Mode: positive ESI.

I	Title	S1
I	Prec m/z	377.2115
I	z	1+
201.1255 ; intensité 13.90
208.1240 ; intensité 8.71 = C16H16+•
239.1387 ; intensité 11.62
245.0981 ; intensité 8.20
255.1366 ; intensité 73.54 = C17H19O2+
263.1435 ; intensité 9.05 = C19H19O+
269.1487 ; intensité 12.41
273.1266 ; intensité 38.50 = C20H17O+
291.1388 ; intensité 50.10
301.1589 ; intensité 25.17 = C22H21O+ (loss of C3H8O2)
345.1802 ; intensité 9.59
349.2177 ; intensité 32.23
359.1996 ; intensité 27.47 = C25H27O2+ (loss of H2O)
377.2112 ; intensité 100.00 = precursor
$$$$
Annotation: Best ion formula, uncertain: C25H29O3+. Estimated probability 0.82. RT 597 s.

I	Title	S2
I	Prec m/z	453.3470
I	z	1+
67.0528 ; intensité 5.70
81.0697 ; intensité 7.31 = C6H9+
95.0854 ; intensité 13.98 = C7H11+
109.1012 ; intensité 4.20 = C8H13+
121.1010 ; intensité 3.28
123.1176 ; intensité 3.71
175.1226 ; intensité 100.00 = C11H15N2+
177.1268 ; intensité 3.30
243.2118 ; intensité 3.02
279.2325 ; intensité 12.57 = C18H31O2+
$$$$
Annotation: Best ion formula, uncertain: C29H45N2O2+. Estimated probability 0.82. RT 612 s.

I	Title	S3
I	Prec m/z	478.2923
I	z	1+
44.0488 ; intensité 100.00 = C2H6N+
55.0538 ; intensité 9.77 = C4H7+
57.0327 ; intensité 3.63
57.0694 ; intensité 4.06 = C4H9+
67.0537 ; intensité 11.34 = C5H7+
69.0686 ; intensité 6.29
79.0538 ; intensité 6.91 = C6H7+
81.0696 ; intensité 26.49 = C6H9+
83.0852 ; intensité 3.63
93.0685 ; intensité 3.27
95.0848 ; intensité 8.33 = C7H11+
98.9837 ; intensité 6.70 = H4O4P+
135.1167 ; intensité 4.45 = C10H15+
337.2731 ; intensité 3.57
$$$$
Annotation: Ion C23H45NO7P+, likely [M+H]+ of C23H44NO7P; structure open. Class: Glycerophospholipids. Estimated probability 0.96. RT 620 s.

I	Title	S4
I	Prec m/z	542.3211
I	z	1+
86.0962 ; intensité 1.45 = C5H12N+
104.1064 ; intensité 14.92 = C5H14NO+
483.2475 ; intensité 12.34 = C23H41NaO7P+ (loss of C3H9N)
542.3214 ; intensité 100.00 = precursor
$$$$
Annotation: Best ion formula, uncertain: C26H50NNaO7P+. Class: Glycerophospholipids. Estimated probability 0.64. RT 624 s.

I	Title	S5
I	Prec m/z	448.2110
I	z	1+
132.0437 ; intensité 100.00 = C8H6NO+
143.0854 ; intensité 34.91 = C11H11+
145.0646 ; intensité 24.00 = C10H9O+
146.0602 ; intensité 48.34 = C9H8NO+
160.0380 ; intensité 57.62
161.0961 ; intensité 80.08 = C11H13O+
175.0749 ; intensité 38.50 = C11H11O2+
176.0697 ; intensité 29.17 = C10H10NO2+
187.0754 ; intensité 34.67 = C12H11O2+
189.0907 ; intensité 41.26 = C12H13O2+
196.0752 ; intensité 21.69 = C13H10NO+
198.0947 ; intensité 28.20
212.1071 ; intensité 23.63 = C14H14NO+
228.1008 ; intensité 89.21 = C14H14NO2+
$$$$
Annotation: Best ion formula, uncertain: C27H30NO5+. A better scan would help confirm this. Estimated probability 0.81. RT 627 s.

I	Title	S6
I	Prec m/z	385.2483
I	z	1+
107.0858 ; intensité 77.39 = C8H11+
109.1017 ; intensité 45.07 = C8H13+
115.0843 ; intensité 52.78
121.0991 ; intensité 32.20
131.0487 ; intensité 47.63 = C9H7O+
131.0846 ; intensité 61.77 = C10H11+
135.1163 ; intensité 100.00 = C10H15+
159.0803 ; intensité 40.72 = C11H11O+
165.0668 ; intensité 31.01
166.0494 ; intensité 91.21 = C8H8NO3+
173.0964 ; intensité 67.19 = C12H13O+
183.0771 ; intensité 46.56
192.0646 ; intensité 30.54 = C10H10NO3+
229.1572 ; intensité 38.92
$$$$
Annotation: Best ion formula, uncertain: C23H33N2O3+. Estimated probability 0.74. RT 632 s.

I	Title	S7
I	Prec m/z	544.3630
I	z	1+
41.0367 ; intensité 19.90
57.0698 ; intensité 56.01 = C4H9+
69.0695 ; intensité 100.00 = C5H9+
74.0239 ; intensité 60.89 = C2H4NO2+
83.0859 ; intensité 27.29 = C6H11+
88.0381 ; intensité 87.01
93.0704 ; intensité 67.77 = C7H9+
95.0852 ; intensité 43.19 = C7H11+
133.0628 ; intensité 22.61
134.0434 ; intensité 19.67
135.0813 ; intensité 24.37
171.1165 ; intensité 20.01 = C13H15+
179.0826 ; intensité 18.80
241.1582 ; intensité 25.24 = C17H21O+
$$$$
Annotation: Best ion formula, uncertain: C32H50NO6+. Estimated probability 0.65. RT 632 s.

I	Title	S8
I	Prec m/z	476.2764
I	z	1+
57.0696 ; intensité 54.00 = C4H9+
71.0846 ; intensité 77.93 = C5H11+
72.0807 ; intensité 47.39 = C4H10N+
85.1022 ; intensité 31.08
95.0850 ; intensité 27.56 = C7H11+
115.0353 ; intensité 30.74
120.9657 ; intensité 40.60
140.0678 ; intensité 32.40 = C5H11NNaO2+
153.1274 ; intensité 16.37 = C10H17O+
195.0041 ; intensité 78.56
209.1128 ; intensité 24.93
313.2737 ; intensité 100.00 = C19H37O3+
353.2680 ; intensité 25.46
415.2168 ; intensité 28.05
$$$$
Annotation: Tentatively the lipid LPE 16:0 (C21H44NO7P, [M+Na]+). A better scan would help confirm this. Estimated probability 0.53. RT 636 s.

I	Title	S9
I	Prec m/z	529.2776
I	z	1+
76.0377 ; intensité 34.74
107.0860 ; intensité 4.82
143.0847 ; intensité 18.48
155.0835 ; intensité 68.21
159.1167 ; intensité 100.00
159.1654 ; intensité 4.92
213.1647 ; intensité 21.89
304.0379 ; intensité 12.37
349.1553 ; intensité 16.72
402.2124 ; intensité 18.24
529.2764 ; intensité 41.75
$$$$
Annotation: Fragments with one fitting formula: 159.1167 C12H15+, 143.0847 C11H11+. RT 647 s.

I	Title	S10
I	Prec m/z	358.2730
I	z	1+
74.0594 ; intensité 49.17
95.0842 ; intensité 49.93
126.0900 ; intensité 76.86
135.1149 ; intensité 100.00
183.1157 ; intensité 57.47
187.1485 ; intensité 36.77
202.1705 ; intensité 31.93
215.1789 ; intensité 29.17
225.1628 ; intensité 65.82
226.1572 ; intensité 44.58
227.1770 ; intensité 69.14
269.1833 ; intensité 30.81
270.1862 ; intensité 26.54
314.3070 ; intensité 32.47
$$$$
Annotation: Fragments with one fitting formula: 74.0594 C3H8NO+. RT 647 s.

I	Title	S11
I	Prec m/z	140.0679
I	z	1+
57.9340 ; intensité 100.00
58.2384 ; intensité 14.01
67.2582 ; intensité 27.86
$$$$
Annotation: Best ion formula, uncertain: C5H11NNaO2+. A better scan would help confirm this. Some main peaks are unassigned, so the spectrum may be mixed. RT 652 s.

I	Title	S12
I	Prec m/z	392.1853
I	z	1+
130.0658 ; intensité 15.94 = C9H8N+
144.0802 ; intensité 2.73 = C10H10N+
158.0965 ; intensité 3.60 = C11H12N+
161.0600 ; intensité 9.61 = C10H9O2+
169.0879 ; intensité 3.46 = C12H11N+•
175.0756 ; intensité 2.75 = C11H11O2+
182.0953 ; intensité 5.89 = C13H12N+
184.1116 ; intensité 5.58 = C13H14N+
185.0951 ; intensité 2.16 = C13H13O+
187.0754 ; intensité 11.45 = C12H11O2+
212.1071 ; intensité 7.89 = C14H14NO+
356.1642 ; intensité 8.78 = C24H22NO2+ (loss of 2 H2O)
374.1745 ; intensité 16.41 = C24H24NO3+ (loss of H2O)
392.1856 ; intensité 100.00 = precursor
$$$$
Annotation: Ion C24H26NO4+, likely [M+H]+ of C24H25NO4; structure open. Estimated probability 0.78. RT 654 s.

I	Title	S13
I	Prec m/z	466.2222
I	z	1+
57.0323 ; intensité 6.81
95.0477 ; intensité 6.15
128.0488 ; intensité 22.39 = C9H6N+
144.0797 ; intensité 7.22 = C10H10N+
146.0605 ; intensité 100.00 = C9H8NO+
159.0808 ; intensité 9.77 = C11H11O+
197.0601 ; intensité 15.73 = C13H9O2+
197.0958 ; intensité 13.17 = C14H13O+
201.0921 ; intensité 10.14
226.0998 ; intensité 6.06
245.1180 ; intensité 19.92
263.1277 ; intensité 7.59 = C15H19O4+
279.1395 ; intensité 5.57
344.1650 ; intensité 6.74 = C23H22NO2+
$$$$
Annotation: Best ion formula, uncertain: C27H32NO6+. A better scan would help confirm this. Estimated probability 0.75. RT 655 s.

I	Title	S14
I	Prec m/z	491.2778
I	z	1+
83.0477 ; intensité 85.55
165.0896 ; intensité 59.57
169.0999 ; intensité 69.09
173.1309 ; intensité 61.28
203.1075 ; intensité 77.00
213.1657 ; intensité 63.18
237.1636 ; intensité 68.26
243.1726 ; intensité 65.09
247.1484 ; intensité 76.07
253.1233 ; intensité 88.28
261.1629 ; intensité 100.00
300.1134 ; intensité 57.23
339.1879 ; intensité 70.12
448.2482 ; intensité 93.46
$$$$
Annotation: Unknown. RT 663 s.

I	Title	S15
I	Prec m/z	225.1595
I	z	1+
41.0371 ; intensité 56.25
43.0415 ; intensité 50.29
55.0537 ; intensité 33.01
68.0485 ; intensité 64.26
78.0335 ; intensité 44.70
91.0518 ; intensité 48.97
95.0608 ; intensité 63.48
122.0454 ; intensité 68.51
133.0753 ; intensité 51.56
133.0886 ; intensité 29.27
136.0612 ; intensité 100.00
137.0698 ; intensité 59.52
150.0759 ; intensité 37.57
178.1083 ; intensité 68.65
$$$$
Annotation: Ion C12H21N2O2+, likely [M+H]+ of C12H20N2O2; structure open. RT 667 s.

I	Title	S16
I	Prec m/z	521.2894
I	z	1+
203.1400 ; intensité 35.23
221.1538 ; intensité 48.24 = C14H21O2+
247.1689 ; intensité 45.53 = C16H23O2+
328.2160 ; intensité 27.91
397.2494 ; intensité 38.65
443.2578 ; intensité 90.92 = C30H35O3+ (loss of C2H6O3)
453.2484 ; intensité 29.47
457.2740 ; intensité 31.47 = C31H37O3+ (loss of CH2O2 + H2O)
461.2676 ; intensité 30.37 = C30H37O4+ (loss of C2H4O2)
471.2537 ; intensité 31.13 = C31H35O4+ (loss of CH6O2)
475.2847 ; intensité 100.00 = C31H39O4+ (loss of CH2O2)
485.2668 ; intensité 30.83 = C32H37O4+ (loss of 2 H2O)
489.2644 ; intensité 69.78 = C31H37O5+ (loss of CH4O)
490.2716 ; intensité 42.14 = C31H38O5+•
$$$$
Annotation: Best ion formula, uncertain: C32H41O6+. Estimated probability 0.83. RT 670 s.

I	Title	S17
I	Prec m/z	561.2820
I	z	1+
455.2918 ; intensité 5.35 = C30H40NaO2+
496.3058 ; intensité 3.10
499.2799 ; intensité 97.85 = C31H40NaO4+ (loss of CH2O3)
501.8331 ; intensité 4.18
523.6393 ; intensité 3.38
543.2661 ; intensité 15.38
558.0623 ; intensité 4.70
561.2834 ; intensité 100.00 = precursor
$$$$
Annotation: Best ion formula, uncertain: C32H42NaO7+. Estimated probability 0.61. RT 670 s.
Ranked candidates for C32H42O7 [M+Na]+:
- 8-hydroxy-22-dehydroxymethylkijanolide, CC1=CC2C=CC(C)CC23OC(=O)C(=C(O)C2(C)C(C=CC4C(O)C(C)(O)CC(C)C42)C(C)=CCC1O)C3=O 13%
- not listed 87%

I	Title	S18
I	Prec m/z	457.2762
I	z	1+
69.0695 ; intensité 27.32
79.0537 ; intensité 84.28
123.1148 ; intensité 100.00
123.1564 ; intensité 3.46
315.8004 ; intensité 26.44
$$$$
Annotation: Fragments with one fitting formula: 79.0537 C6H7+, 69.0695 C5H9+. Candidate ion formulas, none certain: C22H42NaO8+, score 0.25. RT 671 s.

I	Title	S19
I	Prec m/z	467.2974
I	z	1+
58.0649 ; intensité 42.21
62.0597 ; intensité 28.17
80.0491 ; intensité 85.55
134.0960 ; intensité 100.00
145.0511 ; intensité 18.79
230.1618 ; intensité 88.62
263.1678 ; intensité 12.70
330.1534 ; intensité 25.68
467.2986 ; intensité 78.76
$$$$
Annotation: The ion is C24H44NaO7+. Another ion of the same compound would help confirm this. Some main peaks are unassigned, so the spectrum may be mixed. RT 678 s.

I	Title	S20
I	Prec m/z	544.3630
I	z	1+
69.0698 ; intensité 40.48 = C5H9+
95.0854 ; intensité 11.50 = C7H11+
97.1007 ; intensité 26.22 = C7H13+
107.0845 ; intensité 15.04 = C8H11+
134.0446 ; intensité 100.00 = C4H8NO4+
135.1153 ; intensité 15.04
147.1168 ; intensité 13.05 = C11H15+
163.1483 ; intensité 14.28 = C12H19+
171.1154 ; intensité 10.33
173.0960 ; intensité 16.27 = C12H13O+
175.1115 ; intensité 45.73 = C12H15O+
187.1126 ; intensité 13.44
215.1423 ; intensité 12.93 = C15H19O+
377.3181 ; intensité 25.95 = C28H41+
$$$$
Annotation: Ion C32H50NO6+, likely [M+H]+ of C32H49NO6; structure open. Estimated probability 0.87. RT 680 s.

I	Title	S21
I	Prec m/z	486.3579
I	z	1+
69.0690 ; intensité 21.80 = C5H9+
76.0394 ; intensité 33.74 = C2H6NO2+
97.0999 ; intensité 9.89
121.0647 ; intensité 15.31 = C8H9O+
173.0968 ; intensité 52.59
196.0852 ; intensité 10.67
197.1320 ; intensité 14.23 = C15H17+
205.1210 ; intensité 19.75 = C13H17O2+
329.2820 ; intensité 18.57 = C23H37O+
377.3200 ; intensité 100.00 = C28H41+
393.3166 ; intensité 22.02
394.3203 ; intensité 18.75
411.3257 ; intensité 81.79 = C28H43O2+ (loss of C2H5NO2)
468.2712 ; intensité 12.11
$$$$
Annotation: Best ion formula, uncertain: C30H48NO4+. Estimated probability 0.82. RT 683 s.

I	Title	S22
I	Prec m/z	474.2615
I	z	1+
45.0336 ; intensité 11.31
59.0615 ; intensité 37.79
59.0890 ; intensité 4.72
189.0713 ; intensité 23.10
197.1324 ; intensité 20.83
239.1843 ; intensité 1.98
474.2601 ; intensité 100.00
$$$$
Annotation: The ion is C28H37NNaO4+. Another ion of the same compound would help confirm this. RT 686 s.

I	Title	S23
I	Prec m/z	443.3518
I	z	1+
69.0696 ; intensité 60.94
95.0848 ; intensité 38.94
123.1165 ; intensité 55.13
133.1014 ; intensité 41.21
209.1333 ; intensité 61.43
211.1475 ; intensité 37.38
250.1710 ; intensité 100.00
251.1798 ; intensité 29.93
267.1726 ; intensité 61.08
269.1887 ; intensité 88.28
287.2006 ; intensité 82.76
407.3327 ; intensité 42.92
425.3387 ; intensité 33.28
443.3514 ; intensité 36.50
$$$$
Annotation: The ion is C29H47O3+. RT 688 s.

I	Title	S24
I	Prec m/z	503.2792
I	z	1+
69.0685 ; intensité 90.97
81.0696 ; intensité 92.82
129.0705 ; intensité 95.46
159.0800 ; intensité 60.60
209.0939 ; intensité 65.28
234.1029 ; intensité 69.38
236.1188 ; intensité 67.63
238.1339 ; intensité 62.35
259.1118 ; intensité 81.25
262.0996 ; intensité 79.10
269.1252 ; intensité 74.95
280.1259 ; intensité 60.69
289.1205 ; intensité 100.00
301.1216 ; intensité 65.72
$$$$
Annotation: Best ion formula, uncertain: C32H39O5+. Another ion of the same compound would help confirm this. RT 689 s.

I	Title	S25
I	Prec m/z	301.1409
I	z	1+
55.0539 ; intensité 49.54 = C4H7+
67.0548 ; intensité 13.49 = C5H7+
69.0329 ; intensité 33.62 = C4H5O+
70.9791 ; intensité 30.03
81.0708 ; intensité 63.92
112.9904 ; intensité 10.48
116.0597 ; intensité 15.43
125.0944 ; intensité 27.05 = C6H14NaO+
168.1219 ; intensité 7.32
203.0725 ; intensité 51.42
203.0999 ; intensité 7.57
245.0780 ; intensité 100.00 = C12H14NaO4+ (loss of C4H8)
255.0671 ; intensité 26.88
301.1367 ; intensité 20.17
$$$$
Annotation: Best ion formula, uncertain: C16H22NaO4+. Estimated probability 0.80. RT 690 s.

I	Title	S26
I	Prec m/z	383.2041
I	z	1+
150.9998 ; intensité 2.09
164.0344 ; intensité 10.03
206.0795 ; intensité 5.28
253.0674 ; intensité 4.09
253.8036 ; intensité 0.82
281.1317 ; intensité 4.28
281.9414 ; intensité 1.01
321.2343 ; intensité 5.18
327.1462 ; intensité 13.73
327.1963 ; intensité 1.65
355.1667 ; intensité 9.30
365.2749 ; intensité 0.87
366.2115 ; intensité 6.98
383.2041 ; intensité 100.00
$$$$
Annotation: Best ion formula, uncertain: C18H32NaO7+. RT 693 s.

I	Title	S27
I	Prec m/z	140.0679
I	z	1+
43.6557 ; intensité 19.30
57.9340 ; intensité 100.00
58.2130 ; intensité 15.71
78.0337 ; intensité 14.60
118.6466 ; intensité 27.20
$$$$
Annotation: Best ion formula, uncertain: C5H11NNaO2+. A better scan would help confirm this. Some main peaks are unassigned, so the spectrum may be mixed. RT 701 s.

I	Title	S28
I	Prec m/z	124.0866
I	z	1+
42.0332 ; intensité 100.00 = C2H4N+ (loss of C4H6N2)
66.0335 ; intensité 10.46 = C4H4N+ (loss of C2H6N2)
67.9348 ; intensité 5.98
80.0490 ; intensité 5.40 = C5H6N+ (loss of CH4N2)
83.0599 ; intensité 15.82 = C4H7N2+ (loss of C2H3N)
124.0870 ; intensité 49.37 = precursor
$$$$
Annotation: Ion C6H10N3+, likely [M+H]+ of C6H9N3; structure open. Estimated probability 0.85. RT 704 s.
Ranked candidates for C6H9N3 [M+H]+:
- 2,4,6-trimethyl-1,3,5-triazine, Cc1nc(C)nc(C)n1 31%
- not listed 69%

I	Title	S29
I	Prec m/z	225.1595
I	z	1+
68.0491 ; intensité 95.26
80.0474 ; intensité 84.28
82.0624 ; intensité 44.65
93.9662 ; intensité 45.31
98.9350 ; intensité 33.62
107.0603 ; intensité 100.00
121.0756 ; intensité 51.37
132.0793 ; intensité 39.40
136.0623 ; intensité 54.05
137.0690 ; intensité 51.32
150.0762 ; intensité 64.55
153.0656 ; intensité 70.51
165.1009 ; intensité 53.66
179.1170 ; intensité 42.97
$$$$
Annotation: Ion C12H21N2O2+, likely [M+H]+ of C12H20N2O2; structure open. RT 705 s.

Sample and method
Organism or sample type: Aspergillus section Flavi
Mass spectrometer: Agilent Quadrupole Time-of-Flight LC/MS
Preparation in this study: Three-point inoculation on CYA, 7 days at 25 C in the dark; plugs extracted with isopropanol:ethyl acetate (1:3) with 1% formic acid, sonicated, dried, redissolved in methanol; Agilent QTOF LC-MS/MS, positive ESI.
Medium: Czapek yeast agar (CYA)
Extract: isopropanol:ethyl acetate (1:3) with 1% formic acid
Time: 7 days
Material: agar culture plugs
Title: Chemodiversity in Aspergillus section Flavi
